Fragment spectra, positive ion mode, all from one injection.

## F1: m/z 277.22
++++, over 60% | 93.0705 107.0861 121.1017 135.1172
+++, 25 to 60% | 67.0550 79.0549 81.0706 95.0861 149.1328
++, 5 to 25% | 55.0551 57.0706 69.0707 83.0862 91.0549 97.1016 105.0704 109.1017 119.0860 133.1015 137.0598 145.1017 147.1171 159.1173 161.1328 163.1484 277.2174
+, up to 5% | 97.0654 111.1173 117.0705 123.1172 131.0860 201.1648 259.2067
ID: Fragments with one fitting formula: 69.0707 C5H9+, 67.0550 C5H7+, 57.0706 C4H9+, 55.0551 C4H7+. No formula scored well. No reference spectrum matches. It comes off at 6.3 min.

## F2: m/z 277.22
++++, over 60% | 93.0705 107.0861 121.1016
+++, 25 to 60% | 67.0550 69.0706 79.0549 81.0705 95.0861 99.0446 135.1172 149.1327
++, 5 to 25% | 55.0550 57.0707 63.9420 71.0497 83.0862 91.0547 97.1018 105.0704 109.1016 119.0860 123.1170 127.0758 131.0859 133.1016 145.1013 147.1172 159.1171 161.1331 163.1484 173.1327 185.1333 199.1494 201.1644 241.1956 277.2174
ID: Fragments with one fitting formula: 69.0706 C5H9+, 67.0550 C5H7+, 57.0707 C4H9+, 55.0550 C4H7+. No formula scored well. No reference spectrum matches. It comes off at 6.4 min.

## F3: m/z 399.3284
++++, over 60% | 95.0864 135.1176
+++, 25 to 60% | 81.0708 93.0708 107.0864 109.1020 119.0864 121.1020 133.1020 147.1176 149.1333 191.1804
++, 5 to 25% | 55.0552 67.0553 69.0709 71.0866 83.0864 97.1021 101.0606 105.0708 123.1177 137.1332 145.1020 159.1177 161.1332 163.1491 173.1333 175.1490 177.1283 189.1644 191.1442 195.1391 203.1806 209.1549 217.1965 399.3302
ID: Fragments with one fitting formula: 163.1491 C12H19+, 161.1332 C12H17+, 149.1333 C11H17+, 137.1332 C10H17+, 119.0864 C9H11+, 109.1020 C8H13+, 107.0864 C8H11+, 105.0708 C8H9+, 97.1021 C7H13+, 95.0864 C7H11+, 93.0708 C7H9+, 83.0864 C6H11+, 81.0708 C6H9+, 71.0866 C5H11+, 69.0709 C5H9+, 67.0553 C5H7+, 55.0552 C4H7+. No formula scored well. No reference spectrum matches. It comes off at 6.3 min.

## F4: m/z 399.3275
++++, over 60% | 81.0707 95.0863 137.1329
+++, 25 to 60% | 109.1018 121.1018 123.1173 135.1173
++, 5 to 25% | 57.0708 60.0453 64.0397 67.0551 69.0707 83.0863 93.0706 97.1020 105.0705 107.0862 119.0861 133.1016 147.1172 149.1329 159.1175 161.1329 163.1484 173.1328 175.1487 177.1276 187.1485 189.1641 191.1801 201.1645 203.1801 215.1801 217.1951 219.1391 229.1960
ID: Fragments with one fitting formula: 119.0861 C9H11+, 109.1018 C8H13+, 107.0862 C8H11+, 105.0705 C8H9+, 97.1020 C7H13+, 95.0863 C7H11+, 93.0706 C7H9+, 83.0863 C6H11+, 81.0707 C6H9+, 69.0707 C5H9+, 67.0551 C5H7+, 60.0453 C2H6NO+, 57.0708 C4H9+. No formula scored well. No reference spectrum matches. It comes off at 6.4 min.

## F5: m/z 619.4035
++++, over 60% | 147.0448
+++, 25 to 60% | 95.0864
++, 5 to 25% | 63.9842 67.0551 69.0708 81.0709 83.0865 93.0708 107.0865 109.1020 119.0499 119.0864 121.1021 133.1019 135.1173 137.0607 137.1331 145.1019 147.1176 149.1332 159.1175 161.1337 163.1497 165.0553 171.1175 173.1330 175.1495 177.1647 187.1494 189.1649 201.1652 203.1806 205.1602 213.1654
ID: Fragments with one fitting formula: 163.1497 C12H19+, 149.1332 C11H17+, 137.1331 C10H17+, 119.0864 C9H11+, 109.1020 C8H13+, 107.0865 C8H11+, 95.0864 C7H11+, 93.0708 C7H9+, 83.0865 C6H11+, 81.0709 C6H9+, 69.0708 C5H9+, 67.0551 C5H7+. No formula scored well. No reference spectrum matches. It comes off at 6.3 min.

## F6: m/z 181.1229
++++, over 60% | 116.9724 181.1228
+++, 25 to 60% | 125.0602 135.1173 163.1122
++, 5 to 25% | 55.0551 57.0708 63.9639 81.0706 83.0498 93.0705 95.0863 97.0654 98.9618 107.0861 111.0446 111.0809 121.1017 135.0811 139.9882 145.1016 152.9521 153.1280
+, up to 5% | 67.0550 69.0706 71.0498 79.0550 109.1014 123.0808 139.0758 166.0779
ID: Fragments with one fitting formula: 107.0861 C8H11+, 95.0863 C7H11+, 93.0705 C7H9+, 81.0706 C6H9+, 79.0550 C6H7+, 69.0706 C5H9+, 67.0550 C5H7+, 57.0708 C4H9+, 55.0551 C4H7+. No formula scored well. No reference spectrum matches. It comes off at 6.2 min.

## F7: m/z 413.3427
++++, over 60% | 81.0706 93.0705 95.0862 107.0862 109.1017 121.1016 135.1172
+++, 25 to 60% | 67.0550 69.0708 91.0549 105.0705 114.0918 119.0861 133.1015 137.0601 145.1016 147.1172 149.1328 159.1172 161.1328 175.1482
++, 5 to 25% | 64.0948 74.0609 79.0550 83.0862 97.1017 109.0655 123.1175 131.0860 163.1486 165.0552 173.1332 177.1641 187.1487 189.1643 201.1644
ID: Fragments with one fitting formula: 119.0861 C9H11+, 109.1017 C8H13+, 107.0862 C8H11+, 105.0705 C8H9+, 97.1017 C7H13+, 95.0862 C7H11+, 93.0705 C7H9+, 91.0549 C7H7+, 83.0862 C6H11+, 81.0706 C6H9+, 79.0550 C6H7+, 74.0609 C3H8NO+, 69.0708 C5H9+, 67.0550 C5H7+. Commonly read as 91.0549 (benzyl or tropylium), though other structures fit. No formula scored well. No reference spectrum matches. It comes off at 6.4 min.

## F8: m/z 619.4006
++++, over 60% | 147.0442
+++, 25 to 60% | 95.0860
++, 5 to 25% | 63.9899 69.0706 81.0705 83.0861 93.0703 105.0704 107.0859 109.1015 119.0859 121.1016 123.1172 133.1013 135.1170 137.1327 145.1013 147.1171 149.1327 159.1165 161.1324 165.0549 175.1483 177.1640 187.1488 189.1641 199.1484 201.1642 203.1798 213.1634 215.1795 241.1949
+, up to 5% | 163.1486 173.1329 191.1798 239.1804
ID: Fragments with one fitting formula: 105.0704 C8H9+, 95.0860 C7H11+, 93.0703 C7H9+, 83.0861 C6H11+, 81.0705 C6H9+, 69.0706 C5H9+. No formula scored well. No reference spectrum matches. It comes off at 6.4 min.

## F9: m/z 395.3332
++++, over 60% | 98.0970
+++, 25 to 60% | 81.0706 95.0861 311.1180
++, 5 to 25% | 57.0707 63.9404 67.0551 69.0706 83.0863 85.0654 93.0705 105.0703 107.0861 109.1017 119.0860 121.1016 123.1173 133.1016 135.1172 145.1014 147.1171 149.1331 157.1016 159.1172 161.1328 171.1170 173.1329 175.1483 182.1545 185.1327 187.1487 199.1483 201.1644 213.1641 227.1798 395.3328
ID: Fragments with one fitting formula: 149.1331 C11H17+, 109.1017 C8H13+, 107.0861 C8H11+, 98.0970 C6H12N+, 95.0861 C7H11+, 93.0705 C7H9+, 83.0863 C6H11+, 81.0706 C6H9+, 69.0706 C5H9+, 67.0551 C5H7+, 57.0707 C4H9+. No formula scored well. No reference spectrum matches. It comes off at 6.4 min.

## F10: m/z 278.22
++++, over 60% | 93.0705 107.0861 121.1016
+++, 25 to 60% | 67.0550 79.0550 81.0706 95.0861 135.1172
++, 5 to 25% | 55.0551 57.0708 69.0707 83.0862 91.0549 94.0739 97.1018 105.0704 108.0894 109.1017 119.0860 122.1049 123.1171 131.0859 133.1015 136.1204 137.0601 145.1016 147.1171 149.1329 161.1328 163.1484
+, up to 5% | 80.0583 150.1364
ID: The ion is C18H29O2+. The selected precursor is its M+1 isotope peak. Confidence 0.95. It comes off at 6.2 min.

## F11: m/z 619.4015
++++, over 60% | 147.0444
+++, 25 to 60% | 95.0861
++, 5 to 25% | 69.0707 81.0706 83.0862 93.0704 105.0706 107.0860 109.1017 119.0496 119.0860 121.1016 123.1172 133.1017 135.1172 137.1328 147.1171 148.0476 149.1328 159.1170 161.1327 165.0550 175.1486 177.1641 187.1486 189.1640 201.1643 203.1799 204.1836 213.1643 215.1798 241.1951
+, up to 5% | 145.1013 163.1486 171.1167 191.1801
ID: Fragments with one fitting formula: 109.1017 C8H13+, 107.0860 C8H11+, 105.0706 C8H9+, 95.0861 C7H11+, 93.0704 C7H9+, 83.0862 C6H11+, 81.0706 C6H9+, 69.0707 C5H9+. No formula scored well. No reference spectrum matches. It comes off at 6.4 min.

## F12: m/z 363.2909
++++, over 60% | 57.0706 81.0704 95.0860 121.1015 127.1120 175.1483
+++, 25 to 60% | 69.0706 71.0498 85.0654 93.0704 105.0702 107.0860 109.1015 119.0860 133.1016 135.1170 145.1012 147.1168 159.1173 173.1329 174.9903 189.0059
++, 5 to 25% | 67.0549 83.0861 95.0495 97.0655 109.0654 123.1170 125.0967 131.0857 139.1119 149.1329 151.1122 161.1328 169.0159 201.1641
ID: Fragments with one fitting formula: 107.0860 C8H11+, 95.0860 C7H11+, 93.0704 C7H9+, 83.0861 C6H11+, 81.0704 C6H9+, 69.0706 C5H9+, 67.0549 C5H7+, 57.0706 C4H9+. No formula scored well. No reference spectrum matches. It comes off at 6.3 min.

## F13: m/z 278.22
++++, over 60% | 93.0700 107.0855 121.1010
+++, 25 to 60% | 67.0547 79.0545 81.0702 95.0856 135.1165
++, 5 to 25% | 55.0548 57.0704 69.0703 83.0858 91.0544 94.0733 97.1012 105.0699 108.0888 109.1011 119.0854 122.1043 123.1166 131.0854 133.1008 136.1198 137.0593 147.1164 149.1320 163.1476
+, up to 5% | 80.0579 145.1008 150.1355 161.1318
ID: Tentative composition C18H29O2+. The selected precursor is its M+1 isotope peak. Confidence 0.87. It comes off at 6.2 min.

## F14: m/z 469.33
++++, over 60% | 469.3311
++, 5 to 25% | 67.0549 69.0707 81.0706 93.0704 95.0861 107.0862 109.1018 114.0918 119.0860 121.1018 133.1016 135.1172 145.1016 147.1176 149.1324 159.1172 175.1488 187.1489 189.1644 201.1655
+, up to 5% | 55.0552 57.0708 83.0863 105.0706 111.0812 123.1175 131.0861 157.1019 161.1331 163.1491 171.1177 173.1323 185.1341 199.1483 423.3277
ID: Fragments with one fitting formula: 171.1177 C13H15+, 163.1491 C12H19+, 161.1331 C12H17+, 157.1019 C12H13+, 131.0861 C10H11+, 119.0860 C9H11+, 109.1018 C8H13+, 107.0862 C8H11+, 105.0706 C8H9+, 95.0861 C7H11+, 93.0704 C7H9+, 83.0863 C6H11+, 81.0706 C6H9+, 69.0707 C5H9+, 67.0549 C5H7+, 57.0708 C4H9+, 55.0552 C4H7+. No formula scored well. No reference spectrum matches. It comes off at 6.3 min.

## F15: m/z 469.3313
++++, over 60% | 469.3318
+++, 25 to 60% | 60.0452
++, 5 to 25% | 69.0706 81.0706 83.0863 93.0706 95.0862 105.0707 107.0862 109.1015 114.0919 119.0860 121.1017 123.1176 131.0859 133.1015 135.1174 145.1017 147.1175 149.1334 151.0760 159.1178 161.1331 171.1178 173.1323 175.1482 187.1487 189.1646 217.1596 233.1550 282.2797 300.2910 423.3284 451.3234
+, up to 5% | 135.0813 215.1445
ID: Fragments with one fitting formula: 161.1331 C12H17+, 149.1334 C11H17+, 107.0862 C8H11+, 105.0707 C8H9+, 95.0862 C7H11+, 93.0706 C7H9+, 83.0863 C6H11+, 81.0706 C6H9+, 69.0706 C5H9+, 60.0452 C2H6NO+. No formula scored well. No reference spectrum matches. It comes off at 6.2 min.

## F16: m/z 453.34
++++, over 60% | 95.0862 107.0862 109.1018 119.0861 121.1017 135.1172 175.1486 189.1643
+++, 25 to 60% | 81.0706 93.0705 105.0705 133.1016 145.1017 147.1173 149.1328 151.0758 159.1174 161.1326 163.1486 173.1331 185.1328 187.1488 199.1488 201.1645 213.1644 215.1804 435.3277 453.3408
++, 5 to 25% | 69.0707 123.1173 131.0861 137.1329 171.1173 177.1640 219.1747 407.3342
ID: Fragments with one fitting formula: 131.0861 C10H11+, 119.0861 C9H11+, 109.1018 C8H13+, 107.0862 C8H11+, 105.0705 C8H9+, 95.0862 C7H11+, 93.0705 C7H9+, 81.0706 C6H9+, 69.0707 C5H9+. No formula scored well. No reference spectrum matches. It comes off at 6.3 min.

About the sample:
Organism or sample type: Euphorbiaceae
Acquired on: Q-Exactive Plus
Preparation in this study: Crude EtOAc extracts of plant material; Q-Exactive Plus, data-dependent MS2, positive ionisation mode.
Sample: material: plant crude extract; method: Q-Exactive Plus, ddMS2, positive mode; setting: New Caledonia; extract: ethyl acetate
Data set: New Caledonian Euphorbiaceae part1
MassIVE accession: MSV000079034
